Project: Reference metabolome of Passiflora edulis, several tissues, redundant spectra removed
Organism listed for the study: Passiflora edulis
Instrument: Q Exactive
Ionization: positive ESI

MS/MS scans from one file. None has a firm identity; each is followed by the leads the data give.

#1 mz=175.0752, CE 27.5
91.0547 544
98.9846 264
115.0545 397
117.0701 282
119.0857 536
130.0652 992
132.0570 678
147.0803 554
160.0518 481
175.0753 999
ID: Precursor loses CO to 147.0803, C2H4O2 to 115.0545. Fragments with one fitting formula: 147.0803 C10H11O+, 130.0652 C9H8N+, 119.0857 C9H11+, 117.0701 C9H9+, 115.0545 C9H7+, 91.0547 C7H7+. Possible markers: 130.0652 (indole methylene), 91.0547 (benzyl or tropylium).

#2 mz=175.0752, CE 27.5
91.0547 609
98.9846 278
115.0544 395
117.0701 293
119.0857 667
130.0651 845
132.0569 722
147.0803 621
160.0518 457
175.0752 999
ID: Precursor loses CO to 147.0803, C2H4O2 to 115.0544. Fragments with one fitting formula: 147.0803 C10H11O+, 130.0651 C9H8N+, 119.0857 C9H11+, 117.0701 C9H9+, 115.0544 C9H7+, 91.0547 C7H7+. Possible markers: 130.0651 (indole methylene), 91.0547 (benzyl or tropylium).

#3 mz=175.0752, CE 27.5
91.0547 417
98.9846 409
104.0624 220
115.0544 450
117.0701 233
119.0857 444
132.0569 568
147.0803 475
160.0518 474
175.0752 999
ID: Precursor loses CO to 147.0803, C2H4O2 to 115.0544. Fragments with one fitting formula: 147.0803 C10H11O+, 119.0857 C9H11+, 117.0701 C9H9+, 115.0544 C9H7+, 91.0547 C7H7+. Possible markers: 91.0547 (benzyl or tropylium).

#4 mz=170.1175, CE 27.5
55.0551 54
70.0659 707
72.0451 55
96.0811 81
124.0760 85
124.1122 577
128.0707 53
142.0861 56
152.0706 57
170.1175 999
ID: Likely formula C9H15NO2 ([M+H]+, ion C9H16NO2+).
Peaks:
  m/z 170.1175 precursor
  m/z 142.0861 C7H12NO2+
  m/z 128.0707 C6H10NO2+
  m/z 124.1122 C8H14N+
  m/z 124.0760 C7H10NO+
  m/z 96.0811 C6H10N+
  m/z 72.0451 C3H6NO+
  m/z 70.0659 C4H8N+
  m/z 55.0551 C4H7+

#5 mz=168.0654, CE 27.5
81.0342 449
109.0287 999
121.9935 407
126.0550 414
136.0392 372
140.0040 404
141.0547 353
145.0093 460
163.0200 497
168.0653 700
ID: Likely formula C8H9NO3 ([M+H]+, ion C8H10NO3+).
Peaks:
  m/z 168.0653 precursor
  m/z 141.0547 C7H9O3+
  m/z 136.0392 C7H6NO2+
  m/z 126.0550 C6H8NO2+
  m/z 109.0287 C6H5O2+
  m/z 81.0342 C5H5O+

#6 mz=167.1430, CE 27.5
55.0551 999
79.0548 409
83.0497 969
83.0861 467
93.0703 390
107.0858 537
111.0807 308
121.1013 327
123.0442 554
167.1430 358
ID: Precursor loses C2H6O to 121.1013, C4H8 to 111.0807. Fragments with one fitting formula: 121.1013 C9H13+, 111.0807 C7H11O+, 107.0858 C8H11+, 93.0703 C7H9+, 83.0861 C6H11+, 83.0497 C5H7O+, 79.0548 C6H7+.

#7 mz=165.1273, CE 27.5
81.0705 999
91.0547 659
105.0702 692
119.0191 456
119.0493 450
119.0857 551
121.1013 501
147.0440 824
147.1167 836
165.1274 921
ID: Likely formula C11H16O ([M+H]+, ion C11H17O+). Likely class: Organooxygen compounds.
Structure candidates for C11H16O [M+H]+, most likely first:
  0.10 bicyclo[5.3.1]undec-7-en-2-one, O=C1CCCCC2=CCCC1C2
  0.90 none of these
Peaks:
  m/z 165.1274 precursor
  m/z 147.1167 C11H15+
  m/z 121.1013 C9H13+
  m/z 119.0857 C9H11+
  m/z 105.0702 C8H9+
  m/z 91.0547 C7H7+
  m/z 81.0705 C6H9+

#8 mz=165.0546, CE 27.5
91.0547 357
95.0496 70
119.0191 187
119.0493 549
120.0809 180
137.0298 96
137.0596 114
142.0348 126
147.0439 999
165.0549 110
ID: Precursor loses H2O to 147.0439, CO to 137.0596, CH2O2 to 119.0493, C2H2O3 to 91.0547. Formula candidates: C9H9O3+, score 0.97. The first would be C9H8O3 as [M+H]+. Under C9H9O3+: fragments: 147.0439 C9H7O2+, 137.0596 C8H9O2+, 119.0493 C8H7O+, 95.0496 C6H7O+, 91.0547 C7H7+. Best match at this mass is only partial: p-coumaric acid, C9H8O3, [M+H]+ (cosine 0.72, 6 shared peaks).

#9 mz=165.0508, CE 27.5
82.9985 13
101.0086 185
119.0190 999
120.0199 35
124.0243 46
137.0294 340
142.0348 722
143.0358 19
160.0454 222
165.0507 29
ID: Probably not a sample metabolite as such: magnesium adduct ion, MgC6H9N2O2+.

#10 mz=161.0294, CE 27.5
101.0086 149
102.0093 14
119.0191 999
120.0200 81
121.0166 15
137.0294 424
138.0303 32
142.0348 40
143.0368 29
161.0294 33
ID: Probably not a sample metabolite as such: magnesium adduct ion, MgC4H9O5+.

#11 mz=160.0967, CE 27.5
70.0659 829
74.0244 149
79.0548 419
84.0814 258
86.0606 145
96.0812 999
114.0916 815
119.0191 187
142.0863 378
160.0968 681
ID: Likely formula C7H13NO3 ([M+H]+, ion C7H14NO3+).
Peaks:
  m/z 160.0968 precursor
  m/z 142.0863 C7H12NO2+
  m/z 114.0916 C6H12NO+
  m/z 96.0812 C6H10N+
  m/z 86.0606 C4H8NO+
  m/z 84.0814 C5H10N+
  m/z 79.0548 C6H7+
  m/z 74.0244 C2H4NO2+
  m/z 70.0659 C4H8N+

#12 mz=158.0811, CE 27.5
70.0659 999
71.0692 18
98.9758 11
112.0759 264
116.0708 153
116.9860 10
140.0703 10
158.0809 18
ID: Likely N-acetylproline, CC(=O)N1CCCC1C(=O)O (C7H11NO3, [M+H]+). Likely class: Carboxylic acids and derivatives.
Structure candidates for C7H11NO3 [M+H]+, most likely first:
  0.81 N-acetylproline, CC(=O)N1CCCC1C(=O)O
  0.19 none of these
Peaks:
  m/z 158.0809 precursor
  m/z 116.0708 C5H10NO2+
  m/z 112.0759 C6H10NO+
  m/z 70.0659 C4H8N+ pyrrolinium (proline/pyrrolidine immonium)

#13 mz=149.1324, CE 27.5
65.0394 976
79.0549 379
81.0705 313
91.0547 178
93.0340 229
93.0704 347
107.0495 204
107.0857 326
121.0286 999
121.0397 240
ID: Composition C11H17+; not identified further.
Peaks:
  m/z 107.0857 C8H11+
  m/z 93.0704 C7H9+
  m/z 91.0547 C7H7+
  m/z 81.0705 C6H9+
  m/z 79.0549 C6H7+
  m/z 65.0394 C5H5+

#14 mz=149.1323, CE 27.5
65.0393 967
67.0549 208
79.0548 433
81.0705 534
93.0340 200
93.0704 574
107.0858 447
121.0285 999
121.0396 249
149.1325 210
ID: Composition C11H17+; not identified further.
Peaks:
  m/z 149.1325 precursor
  m/z 107.0858 C8H11+
  m/z 93.0704 C7H9+
  m/z 81.0705 C6H9+
  m/z 79.0548 C6H7+
  m/z 67.0549 C5H7+
  m/z 65.0393 C5H5+

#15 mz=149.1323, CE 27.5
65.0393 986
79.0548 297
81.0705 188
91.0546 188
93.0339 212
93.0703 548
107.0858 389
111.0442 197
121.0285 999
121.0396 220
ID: Composition C11H17+; not identified further.
Peaks:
  m/z 107.0858 C8H11+
  m/z 93.0703 C7H9+
  m/z 91.0546 C7H7+
  m/z 81.0705 C6H9+
  m/z 79.0548 C6H7+
  m/z 65.0393 C5H5+

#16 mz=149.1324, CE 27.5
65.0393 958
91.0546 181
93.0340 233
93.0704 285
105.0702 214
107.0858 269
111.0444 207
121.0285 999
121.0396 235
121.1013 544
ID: Composition C11H17+; not identified further.
Peaks:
  m/z 121.1013 C9H13+
  m/z 107.0858 C8H11+
  m/z 105.0702 C8H9+
  m/z 93.0704 C7H9+
  m/z 91.0546 C7H7+
  m/z 65.0393 C5H5+

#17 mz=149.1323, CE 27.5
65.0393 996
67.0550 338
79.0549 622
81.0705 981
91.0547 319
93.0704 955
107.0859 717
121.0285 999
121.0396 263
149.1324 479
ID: Composition C11H17+; not identified further.
Peaks:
  m/z 149.1324 precursor
  m/z 107.0859 C8H11+
  m/z 93.0704 C7H9+
  m/z 91.0547 C7H7+
  m/z 81.0705 C6H9+
  m/z 79.0549 C6H7+
  m/z 67.0550 C5H7+
  m/z 65.0393 C5H5+

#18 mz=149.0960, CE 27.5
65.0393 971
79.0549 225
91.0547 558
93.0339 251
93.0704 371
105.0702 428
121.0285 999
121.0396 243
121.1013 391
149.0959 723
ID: Composition C10H13O+; not identified further.
Peaks:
  m/z 149.0959 precursor
  m/z 121.1013 C9H13+
  m/z 105.0702 C8H9+
  m/z 93.0704 C7H9+
  m/z 93.0339 C6H5O+
  m/z 91.0547 C7H7+
  m/z 79.0549 C6H7+
  m/z 65.0393 C5H5+

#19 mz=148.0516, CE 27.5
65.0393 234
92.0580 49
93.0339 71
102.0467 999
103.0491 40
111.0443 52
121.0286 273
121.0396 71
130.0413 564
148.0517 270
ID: Precursor loses H2O to 130.0413, CH2O2 to 102.0467. Fragments with one fitting formula: 121.0396 C6H5N2O+, 111.0443 C6H7O2+, 93.0339 C6H5O+.

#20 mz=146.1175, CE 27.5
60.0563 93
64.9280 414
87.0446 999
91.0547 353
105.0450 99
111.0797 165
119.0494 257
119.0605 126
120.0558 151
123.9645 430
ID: Likely Acetylcholine, CC(=O)OCC[N+](C)(C)C (C7H16NO2, [M]+). Much of the strong signal is not assigned to this ion.

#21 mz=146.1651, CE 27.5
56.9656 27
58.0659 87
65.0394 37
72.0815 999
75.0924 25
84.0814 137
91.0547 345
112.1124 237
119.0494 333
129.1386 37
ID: Likely spermidine, NCCCCNCCCN (C7H19N3, [M+H]+).

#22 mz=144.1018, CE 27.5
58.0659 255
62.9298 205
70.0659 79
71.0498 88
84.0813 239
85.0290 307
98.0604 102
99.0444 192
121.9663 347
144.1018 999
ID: Composition C7H14NO2+; not identified further.
Peaks:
  m/z 144.1018 precursor
  m/z 99.0444 C5H7O2+
  m/z 98.0604 C5H8NO+
  m/z 85.0290 C4H5O2+
  m/z 84.0813 C5H10N+
  m/z 71.0498 C4H7O+
  m/z 70.0659 C4H8N+
  m/z 58.0659 C3H8N+

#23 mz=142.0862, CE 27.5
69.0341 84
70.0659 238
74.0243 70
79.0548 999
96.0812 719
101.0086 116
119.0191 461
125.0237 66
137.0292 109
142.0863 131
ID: Likely formula C7H11NO2 ([M+H]+, ion C7H12NO2+). Likely class: Carboxylic acids and derivatives.
Peaks:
  m/z 142.0863 precursor
  m/z 96.0812 C6H10N+
  m/z 79.0548 C6H7+
  m/z 74.0243 C2H4NO2+
  m/z 70.0659 C4H8N+
  m/z 69.0341 C4H5O+

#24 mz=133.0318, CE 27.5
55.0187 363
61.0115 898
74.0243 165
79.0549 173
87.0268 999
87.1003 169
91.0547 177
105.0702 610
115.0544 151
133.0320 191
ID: Tentative composition C5H9O2S+.
Peaks:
  m/z 133.0320 precursor
  m/z 87.0268 C4H7S+
  m/z 61.0115 C2H5S+
  m/z 55.0187 C3H3O+

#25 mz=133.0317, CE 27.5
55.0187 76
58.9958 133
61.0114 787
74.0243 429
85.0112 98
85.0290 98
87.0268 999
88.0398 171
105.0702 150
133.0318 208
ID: Tentative composition C5H9O2S+. This spectrum alone may not be enough to confirm it.
Structure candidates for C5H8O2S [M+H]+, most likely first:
  0.31 3-methylsulfanyloxolan-2-one, CSC1CCOC1=O
  0.69 none of these
Peaks:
  m/z 133.0318 precursor
  m/z 87.0268 C4H7S+
  m/z 85.0290 C4H5O2+
  m/z 85.0112 C4H5S+
  m/z 61.0114 C2H5S+
  m/z 58.9958 C2H3S+
  m/z 55.0187 C3H3O+

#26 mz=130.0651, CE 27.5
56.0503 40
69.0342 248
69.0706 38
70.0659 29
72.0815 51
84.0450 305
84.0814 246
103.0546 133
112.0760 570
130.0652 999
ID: Tentative composition C9H8N+. This spectrum alone may not be enough to confirm it. Much of the strong signal is not assigned to this ion.

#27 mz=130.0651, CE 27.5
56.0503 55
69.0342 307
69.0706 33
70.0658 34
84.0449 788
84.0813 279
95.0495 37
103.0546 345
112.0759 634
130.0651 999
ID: Tentative composition C9H8N+. This spectrum alone may not be enough to confirm it. Much of the strong signal is not assigned to this ion.

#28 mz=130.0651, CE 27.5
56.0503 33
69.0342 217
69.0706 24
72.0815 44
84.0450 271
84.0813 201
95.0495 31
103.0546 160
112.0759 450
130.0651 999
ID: Tentative composition C9H8N+. This spectrum alone may not be enough to confirm it.

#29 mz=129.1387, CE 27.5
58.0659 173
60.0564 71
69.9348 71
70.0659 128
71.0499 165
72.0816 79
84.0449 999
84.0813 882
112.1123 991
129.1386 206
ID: Likely formula C7H16N2 ([M+H]+, ion C7H17N2+).
Structure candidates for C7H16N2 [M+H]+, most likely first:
  0.28 3-pyrrolidin-1-ylpropan-1-amine, NCCCN1CCCC1
  0.04 3-(butylideneamino)propan-1-amine, CCCC=NCCCN
  0.68 none of these
Peaks:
  m/z 129.1386 precursor
  m/z 112.1123 C7H14N+
  m/z 84.0813 C5H10N+
  m/z 72.0816 C4H10N+
  m/z 70.0659 C4H8N+
  m/z 58.0659 C3H8N+

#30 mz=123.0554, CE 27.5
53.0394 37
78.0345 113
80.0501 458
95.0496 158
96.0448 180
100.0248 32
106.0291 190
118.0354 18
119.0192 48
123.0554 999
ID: Likely Nicotinamide, NC(=O)c1cccnc1 (C6H6N2O, [M+H]+). Likely class: Pyridines and derivatives.
Structure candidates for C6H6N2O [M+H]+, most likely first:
  0.79 Nicotinamide, NC(=O)c1cccnc1
  0.21 none of these
Peaks:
  m/z 123.0554 precursor
  m/z 106.0291 C6H4NO+
  m/z 96.0448 C5H6NO+
  m/z 80.0501 C5H6N+
  m/z 78.0345 C5H4N+
  m/z 53.0394 C4H5+
